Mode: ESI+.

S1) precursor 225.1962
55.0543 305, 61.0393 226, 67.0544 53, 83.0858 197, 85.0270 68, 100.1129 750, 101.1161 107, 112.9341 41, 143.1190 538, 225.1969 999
[M+H]+ of C13H24N2O, probably Dicyclohexylurea, O=C(NC1CCCCC1)NC1CCCCC1. Likely class: Organic carbonic acids and derivatives. This scan alone may not settle the call. Eluted at 768 s.
Candidates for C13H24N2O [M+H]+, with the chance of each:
  Dicyclohexylurea, O=C(NC1CCCCC1)NC1CCCCC1 0.78
  1-cyclohexyl-3-(cyclopentylmethyl)urea, O=C(NCC1CCCC1)NC1CCCCC1 0.04
  not listed 0.18
Annotated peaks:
  55.0543 = C4H7+
  67.0544 = C5H7+
  83.0858 = C6H11+ (*C1CCCCC1)
  100.1129 = C6H14N+ (*NC1CCCCC1)
  143.1190 = C7H15N2O+ (*NC(=O)NC1CCCCC1)
  225.1969 = C13H25N2O+ precursor

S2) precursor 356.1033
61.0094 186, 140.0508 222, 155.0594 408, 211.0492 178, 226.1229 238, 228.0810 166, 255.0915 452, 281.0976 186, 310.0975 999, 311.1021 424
Best ion formula, uncertain: C21H14N3O3+. Eluted at 851 s.

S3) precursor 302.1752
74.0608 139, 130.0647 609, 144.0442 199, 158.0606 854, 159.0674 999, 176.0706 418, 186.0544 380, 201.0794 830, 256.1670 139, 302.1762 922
Likely formula C18H23NO3 ([M+H]+, ion C18H24NO3+). Eluted at 802 s.
Annotated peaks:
  74.0608 = C3H8NO+
  130.0647 = C9H8N+
  144.0442 = C9H6NO+
  158.0606 = C10H8NO+
  159.0674 = C10H9NO+•
  176.0706 = C10H10NO2+
  186.0544 = C11H8NO2+
  201.0794 = C12H11NO2+•
  302.1762 = C18H24NO3+ precursor

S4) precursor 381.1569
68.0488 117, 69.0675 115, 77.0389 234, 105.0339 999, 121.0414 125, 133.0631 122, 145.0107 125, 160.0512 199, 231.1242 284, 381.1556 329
Low-mass fragments fit 77.0389 C6H5+. Eluted at 769 s.

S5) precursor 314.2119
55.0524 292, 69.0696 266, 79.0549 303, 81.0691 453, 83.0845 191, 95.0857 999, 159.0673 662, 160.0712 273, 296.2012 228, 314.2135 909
Ion formula C20H28NO2+; adduct and structure open. This scan alone may not settle the call. Eluted at 869 s.
Annotated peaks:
  69.0696 = C5H9+
  79.0549 = C6H7+
  81.0691 = C6H9+
  95.0857 = C7H11+
  159.0673 = C10H9NO+•
  296.2012 = C20H26NO+ (H2O lost)
  314.2135 = C20H28NO2+ precursor

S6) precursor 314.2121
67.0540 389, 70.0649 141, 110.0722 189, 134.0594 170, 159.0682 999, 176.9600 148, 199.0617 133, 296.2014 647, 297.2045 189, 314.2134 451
Best ion formula, uncertain: C20H28NO2+. Eluted at 770 s.
Annotated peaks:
  67.0540 = C5H7+
  70.0649 = C4H8N+
  134.0594 = C8H8NO+
  159.0682 = C10H9NO+•
  296.2014 = C20H26NO+ (H2O lost)
  314.2134 = C20H28NO2+ precursor

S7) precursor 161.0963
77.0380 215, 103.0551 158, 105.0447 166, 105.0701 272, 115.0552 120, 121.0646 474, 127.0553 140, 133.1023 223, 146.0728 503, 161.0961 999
Likely formula C11H12O ([M+H]+, ion C11H13O+). Eluted at 793 s.
Candidates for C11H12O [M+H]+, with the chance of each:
  Retusoquinone, C=C(C)C=C1C=CC(=O)C(C)=C1 0.08
  5,7-dimethyl-6H-cyclohepta[b]furan, CC1=Cc2ccoc2C=C(C)C1 0.03
  not listed 0.89
Annotated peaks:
  77.0380 = C6H5+ (C5H8O lost)
  103.0551 = C8H7+ (C3H6O lost)
  105.0701 = C8H9+ (C3H4O lost)
  115.0552 = C9H7+ (C2H6O lost)
  121.0646 = C8H9O+ (C3H4 lost)
  127.0553 = C10H7+ (CH6O lost)
  133.1023 = C10H13+ (CO lost)
  146.0728 = C10H10O+•
  161.0961 = C11H13O+ precursor

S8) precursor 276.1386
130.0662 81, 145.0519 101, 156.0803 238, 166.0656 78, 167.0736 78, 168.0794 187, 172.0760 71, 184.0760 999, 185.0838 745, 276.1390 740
Formula candidates: C19H18NO+ 0.86. If right, neutral C19H17NO, [M+H]+. Under C19H18NO+: fragment formulas: 184.0760 C12H10NO+, 172.0760 C11H10NO+, 166.0656 C12H8N+, 156.0803 C11H10N+, 130.0662 C9H8N+. Eluted at 761 s.

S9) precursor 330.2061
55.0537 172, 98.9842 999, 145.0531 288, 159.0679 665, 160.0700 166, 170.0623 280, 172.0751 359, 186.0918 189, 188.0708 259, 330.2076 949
Best ion formula, uncertain: C20H28NO3+. Eluted at 834 s.
Annotated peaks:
  55.0537 = C4H7+
  145.0531 = C9H7NO+•
  159.0679 = C10H9NO+•
  172.0751 = C11H10NO+
  186.0918 = C12H12NO+
  188.0708 = C11H10NO2+
  330.2076 = C20H28NO3+ precursor

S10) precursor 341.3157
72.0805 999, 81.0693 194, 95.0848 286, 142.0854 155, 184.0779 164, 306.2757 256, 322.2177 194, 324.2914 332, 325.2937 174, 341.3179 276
Best ion formula, uncertain: C20H41N2O2+. Eluted at 823 s.

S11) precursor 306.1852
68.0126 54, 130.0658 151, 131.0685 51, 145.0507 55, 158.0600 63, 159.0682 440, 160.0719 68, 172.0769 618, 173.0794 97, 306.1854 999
Low-mass fragments fit 130.0658 C9H8N+, 68.0126 C3H2NO+. Often a marker: 130.0658 (indole methylene); isomers are possible. Eluted at 847 s.

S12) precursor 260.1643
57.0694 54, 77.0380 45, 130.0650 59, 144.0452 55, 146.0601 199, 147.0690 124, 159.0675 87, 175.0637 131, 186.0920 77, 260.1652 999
Likely formula C16H21NO2 ([M+H]+, ion C16H22NO2+). Eluted at 819 s.
Annotated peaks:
  57.0694 = C4H9+
  77.0380 = C6H5+
  130.0650 = C9H8N+
  144.0452 = C9H6NO+
  146.0601 = C9H8NO+
  147.0690 = C9H9NO+•
  159.0675 = C10H9NO+•
  175.0637 = C10H9NO2+•
  186.0920 = C12H12NO+ (C4H10O lost)
  260.1652 = C16H22NO2+ precursor

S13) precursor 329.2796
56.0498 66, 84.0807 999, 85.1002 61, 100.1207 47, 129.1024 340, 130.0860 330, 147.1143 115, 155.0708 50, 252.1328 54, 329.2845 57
[M+H]+ of C18H36N2O3; a weak lead is Lys-C12:0, CCCCCCCCCCCC(=O)NC(CCCCN)C(=O)O or something close to it. Eluted at 747 s.
Candidates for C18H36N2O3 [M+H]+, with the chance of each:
  Lys-C12:0, CCCCCCCCCCCC(=O)NC(CCCCN)C(=O)O 0.54
  Lauroyl Lysine, CCCCCCCCCCCC(=O)NCCCCC(N)C(=O)O 0.04
  not listed 0.42
Annotated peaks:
  56.0498 = C3H6N+
  84.0807 = C5H10N+
  129.1024 = C6H13N2O+
  130.0860 = C6H12NO2+
  155.0708 = C8H11O3+

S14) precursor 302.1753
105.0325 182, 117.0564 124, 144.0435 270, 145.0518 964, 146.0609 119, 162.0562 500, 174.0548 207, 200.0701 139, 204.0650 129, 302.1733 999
No annotation. Eluted at 875 s.

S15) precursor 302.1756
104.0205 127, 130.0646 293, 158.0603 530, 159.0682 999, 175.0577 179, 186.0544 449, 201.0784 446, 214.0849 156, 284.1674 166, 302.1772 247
Best ion formula, uncertain: C18H24NO3+. Eluted at 851 s.
Annotated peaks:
  130.0646 = C9H8N+
  158.0603 = C10H8NO+
  159.0682 = C10H9NO+•
  186.0544 = C11H8NO2+
  201.0784 = C12H11NO2+•
  302.1772 = C18H24NO3+ precursor

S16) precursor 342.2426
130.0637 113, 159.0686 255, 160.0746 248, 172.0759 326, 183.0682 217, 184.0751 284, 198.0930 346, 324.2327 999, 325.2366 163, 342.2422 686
Likely formula C22H31NO2 ([M+H]+, ion C22H32NO2+). Eluted at 895 s.
Annotated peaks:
  159.0686 = C10H9NO+•
  172.0759 = C11H10NO+
  183.0682 = C12H9NO+•
  184.0751 = C12H10NO+
  324.2327 = C22H30NO+ (H2O lost)
  342.2422 = C22H32NO2+ precursor

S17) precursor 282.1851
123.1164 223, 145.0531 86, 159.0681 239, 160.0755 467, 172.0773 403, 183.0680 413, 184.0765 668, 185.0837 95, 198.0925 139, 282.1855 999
Formula candidates: C19H24NO+ 0.92. If right, neutral C19H23NO, [M+H]+. Under C19H24NO+: assigned ions: 198.0925 C13H12NO+, 184.0765 C12H10NO+, 160.0755 C10H10NO+, 123.1164 C9H15+. Eluted at 871 s.

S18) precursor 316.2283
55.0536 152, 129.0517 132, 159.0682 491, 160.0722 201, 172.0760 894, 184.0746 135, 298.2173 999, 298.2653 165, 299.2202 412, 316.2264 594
Ion formula C20H30NO2+; adduct and structure open. This scan alone may not settle the call. Eluted at 808 s.
Annotated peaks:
  55.0536 = C4H7+
  159.0682 = C10H9NO+•
  172.0760 = C11H10NO+
  298.2173 = C20H28NO+ (H2O lost)
  316.2264 = C20H30NO2+ precursor

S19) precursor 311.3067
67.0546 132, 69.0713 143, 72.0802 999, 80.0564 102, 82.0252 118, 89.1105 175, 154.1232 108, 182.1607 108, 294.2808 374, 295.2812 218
Tentatively the lipid FA 15:1 amide of putrescine (C19H38N2O, [M+H]+). Eluted at 834 s.

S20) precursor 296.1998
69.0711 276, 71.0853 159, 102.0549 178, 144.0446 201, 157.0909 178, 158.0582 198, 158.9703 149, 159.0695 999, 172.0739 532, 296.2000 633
Best ion formula, uncertain: C20H26NO+. This scan alone may not settle the call. Much of the strong signal is not assigned to this ion. Eluted at 858 s.

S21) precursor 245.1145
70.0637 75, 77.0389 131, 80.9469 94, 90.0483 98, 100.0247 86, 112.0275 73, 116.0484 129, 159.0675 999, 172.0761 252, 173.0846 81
Low-mass fragments fit 77.0389 C6H5+. Eluted at 864 s.

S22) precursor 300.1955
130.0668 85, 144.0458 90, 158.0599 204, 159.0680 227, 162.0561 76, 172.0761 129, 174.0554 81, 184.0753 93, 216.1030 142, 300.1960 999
Formula candidates: C19H26NO2+ 0.75. If right, neutral C19H25NO2, [M+H]+. Under C19H26NO2+: assigned ions: 216.1030 C13H14NO2+, 184.0753 C12H10NO+, 174.0554 C10H8NO2+, 172.0761 C11H10NO+, 162.0561 C9H8NO2+, 158.0599 C10H8NO+. Eluted at 876 s.

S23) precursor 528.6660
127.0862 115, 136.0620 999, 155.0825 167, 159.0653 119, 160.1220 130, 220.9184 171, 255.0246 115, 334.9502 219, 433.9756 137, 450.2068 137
Low-mass fragments fit 159.0653 C7H11O4+, 136.0620 C5H6N5+. Often a marker: 136.0620 (protonated adenine); isomers are possible. Eluted at 845 s.

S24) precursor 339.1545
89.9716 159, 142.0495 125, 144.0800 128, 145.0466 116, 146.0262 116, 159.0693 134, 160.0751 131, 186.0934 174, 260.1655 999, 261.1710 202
Low-mass fragments fit 142.0495 C6H8NO3+. Eluted at 796 s.

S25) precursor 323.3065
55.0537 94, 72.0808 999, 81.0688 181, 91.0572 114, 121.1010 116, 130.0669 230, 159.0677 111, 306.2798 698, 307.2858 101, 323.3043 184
Tentatively the lipid FA 16:2 amide of putrescine (C20H38N2O, [M+H]+). This scan alone may not settle the call. Eluted at 850 s.
Annotated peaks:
  55.0537 = C4H7+
  72.0808 = C4H10N+
  121.1010 = C9H13+
  306.2798 = C20H36NO+ (NH3 lost)
  323.3043 = C20H39N2O+ precursor

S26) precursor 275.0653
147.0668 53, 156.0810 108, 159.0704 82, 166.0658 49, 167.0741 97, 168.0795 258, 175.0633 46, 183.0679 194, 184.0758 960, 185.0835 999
Formula candidates: C13H11N2O5+ 0.23. Eluted at 757 s.

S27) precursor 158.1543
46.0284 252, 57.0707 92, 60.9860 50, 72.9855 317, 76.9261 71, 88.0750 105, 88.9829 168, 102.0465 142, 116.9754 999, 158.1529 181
Ion formula C9H20NO+; adduct and structure open. This scan alone may not settle the call. Much of the strong signal is not assigned to this ion. Eluted at 748 s.

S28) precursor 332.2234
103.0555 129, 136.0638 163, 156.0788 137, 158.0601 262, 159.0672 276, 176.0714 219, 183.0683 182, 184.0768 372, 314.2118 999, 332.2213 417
No confident match or formula. Eluted at 878 s.

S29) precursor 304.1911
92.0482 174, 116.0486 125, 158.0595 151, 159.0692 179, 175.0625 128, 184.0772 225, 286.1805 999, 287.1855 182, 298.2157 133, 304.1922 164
Best ion formula, uncertain: C18H26NO3+. Eluted at 821 s.
Annotated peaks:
  158.0595 = C10H8NO+
  175.0625 = C10H9NO2+•
  286.1805 = C18H24NO2+ (H2O lost)
  304.1922 = C18H26NO3+ precursor

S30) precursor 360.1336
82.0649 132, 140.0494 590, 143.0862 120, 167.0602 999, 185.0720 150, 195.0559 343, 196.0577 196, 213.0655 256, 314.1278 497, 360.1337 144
[M+H]+ of C21H17N3O3; best candidate, uncertain: O=C(NC(Cc1ccccc1)C(=O)O)c1nccc2c1[nH]c1ccccc12. Eluted at 855 s.
Candidates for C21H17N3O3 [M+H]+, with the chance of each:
  O=C(NC(Cc1ccccc1)C(=O)O)c1nccc2c1[nH]c1ccccc12 0.61
  O=C(NC(Cc1ccccc1)C(=O)O)c1cc2c(cn1)[nH]c1ccccc12 0.06
  not listed 0.33
Annotated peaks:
  82.0649 = C5H8N+
  140.0494 = C10H6N+
  143.0862 = C11H11+
  167.0602 = C11H7N2+
  185.0720 = C11H9N2O+
  195.0559 = C12H7N2O+
  213.0655 = C12H9N2O2+
  360.1337 = C21H18N3O3+ precursor

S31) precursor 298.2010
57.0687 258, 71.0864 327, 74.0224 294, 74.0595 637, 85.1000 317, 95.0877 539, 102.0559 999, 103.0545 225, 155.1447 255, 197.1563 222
[M+H]+ of C16H27NO4; best candidate, uncertain: 3-oxo-C12 homoserine lactone, CCCCCCCCCC(=O)CC(=O)NC1CCOC1=O. This scan alone may not settle the call. Eluted at 859 s.
Candidates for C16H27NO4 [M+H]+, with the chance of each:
  3-oxo-C12 homoserine lactone, CCCCCCCCCC(=O)CC(=O)NC1CCOC1=O 0.54
  4-oxo-N-[(3S)-2-oxooxolan-3-yl]dodecanamide, CCCCCCCCC(=O)CCC(=O)NC1CCOC1=O 0.04
  not listed 0.42
Annotated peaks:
  71.0864 = C5H11+
  74.0595 = C3H8NO+
  102.0559 = C4H8NO2+
  103.0545 = C8H7+

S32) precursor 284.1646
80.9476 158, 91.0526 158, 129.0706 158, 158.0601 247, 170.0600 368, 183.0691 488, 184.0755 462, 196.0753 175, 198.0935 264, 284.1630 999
Low-mass fragments fit 129.0706 C10H9+. Eluted at 816 s.

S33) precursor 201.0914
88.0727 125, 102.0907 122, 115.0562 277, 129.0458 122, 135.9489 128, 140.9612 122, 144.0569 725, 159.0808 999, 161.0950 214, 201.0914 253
Likely formula C13H12O2 ([M+H]+, ion C13H13O2+). Likely class: Naphthalenes. Eluted at 795 s.
Annotated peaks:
  144.0569 = C10H8O+•
  159.0808 = C11H11O+ (C2H2O lost)
  201.0914 = C13H13O2+ precursor

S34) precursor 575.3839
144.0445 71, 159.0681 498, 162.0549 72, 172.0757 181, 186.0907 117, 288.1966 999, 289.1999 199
Likely formula C18H25NO2 ([2M+H]+, ion C36H51N2O4+). Another ion of the same compound would help confirm this. Eluted at 890 s.
Annotated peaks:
  144.0445 = C9H6NO+
  159.0681 = C10H9NO+•
  162.0549 = C9H8NO2+
  172.0757 = C11H10NO+
  186.0907 = C12H12NO+
  288.1966 = C18H26NO2+

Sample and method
Organism or sample type: Pseudomonas aeruginosa
Mass spectrometer: timsTOF Pro
Medium: LB medium
Strain: isolate MHH17704
Extract: methanol
Method: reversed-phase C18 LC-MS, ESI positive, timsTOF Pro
Material: bacterial cell pellet
Time: grown to OD600 about 2
Dataset: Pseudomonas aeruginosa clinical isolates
